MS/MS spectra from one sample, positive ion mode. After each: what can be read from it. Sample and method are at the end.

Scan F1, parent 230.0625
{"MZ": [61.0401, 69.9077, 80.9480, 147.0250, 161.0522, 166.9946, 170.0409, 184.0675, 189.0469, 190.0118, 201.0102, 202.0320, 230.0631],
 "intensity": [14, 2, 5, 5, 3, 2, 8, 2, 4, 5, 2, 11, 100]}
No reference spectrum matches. No formula scored well. Losses from the precursor: C2H4 to 202.0320, C2H4O2 to 170.0409. It comes off at 270 s.

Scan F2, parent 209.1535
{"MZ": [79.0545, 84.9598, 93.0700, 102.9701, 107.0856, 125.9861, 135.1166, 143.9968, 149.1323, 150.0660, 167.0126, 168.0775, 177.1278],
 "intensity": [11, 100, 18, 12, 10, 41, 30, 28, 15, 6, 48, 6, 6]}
Ion formula probably C13H21O2+. Some main peaks are unassigned, so the spectrum may be mixed. It comes off at 246 s.

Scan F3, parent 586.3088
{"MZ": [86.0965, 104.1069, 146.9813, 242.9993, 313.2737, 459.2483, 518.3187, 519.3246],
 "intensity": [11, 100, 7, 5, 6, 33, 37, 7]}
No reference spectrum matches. No formula scored well. Low-mass fragments fit 104.1069 C5H14NO+, 86.0965 C5H12N+. It comes off at 307 s.

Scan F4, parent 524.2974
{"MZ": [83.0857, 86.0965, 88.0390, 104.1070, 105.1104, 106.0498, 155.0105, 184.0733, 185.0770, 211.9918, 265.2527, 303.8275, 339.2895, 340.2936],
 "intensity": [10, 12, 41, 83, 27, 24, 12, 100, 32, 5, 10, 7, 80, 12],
 "ann": ["C6H11+", "C5H12N+", "C3H6NO2+", "C5H14NO+", "", "C3H8NO3+", "C3H8O5P+", "C5H15NO4P+", "", "", "C18H33O+", "", "C21H39O3+", ""]}
Probably LPS 18:1, C24H46NO9P, as [M+H]+. (p = 0.89). It comes off at 312 s.

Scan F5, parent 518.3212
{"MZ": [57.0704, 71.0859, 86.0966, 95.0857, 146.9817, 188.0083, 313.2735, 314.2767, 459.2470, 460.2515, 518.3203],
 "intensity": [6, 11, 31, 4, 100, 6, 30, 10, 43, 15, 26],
 "ann": ["C4H9+", "C5H11+", "C5H12N+", "C7H11+", "C2H5NaO4P+", "C4H8NNaO4P+", "C19H37O3+", "", "C21H41NaO7P+", "", "precursor"]}
Tentatively the lipid LPC 16:0 (C24H50NO7P, [M+Na]+). (p = 0.70). It comes off at 305 s.

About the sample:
Species: Rattus norvegicus
Mass spectrometer: Q Exactive
Preparation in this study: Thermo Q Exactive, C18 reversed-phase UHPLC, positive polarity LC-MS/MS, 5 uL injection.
Sample: material: urine; method: C18 RP-UHPLC, Q Exactive, positive mode
Keywords: Urine, Plasma, metabolomics
Accession: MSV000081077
